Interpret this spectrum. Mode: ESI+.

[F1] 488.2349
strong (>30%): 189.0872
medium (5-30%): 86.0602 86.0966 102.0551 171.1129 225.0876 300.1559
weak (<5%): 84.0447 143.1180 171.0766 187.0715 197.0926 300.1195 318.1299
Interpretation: Likely formula C20H33N5O9 ([M+H]+, ion C20H34N5O9+). This scan alone may not settle the call. (p = 0.87). Observed at 60 s.
Candidates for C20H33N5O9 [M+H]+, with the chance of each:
CC(C)CC(NC(=O)CN)C(=O)N1CC(O)CC1C(=O)NCC(=O)NC(CCC(=O)O)C(=O)O 0.33
CCC(C)C(NC(=O)CN)C(=O)N1CC(O)CC1C(=O)NCC(=O)NC(CCC(=O)O)C(=O)O (in silico) 0.04
not listed 0.63

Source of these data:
Species: Paenibacillus peoriae
Acquired on: Q Exactive
Treatment: inoculated with Paenibacillus
Time: 8 days
Material: spent coffee grounds
Method: C18 positive mode Q Exactive
Extract: methanol-water 4:1
Data set: Paenibacillus in spent coffee grounds
Accession: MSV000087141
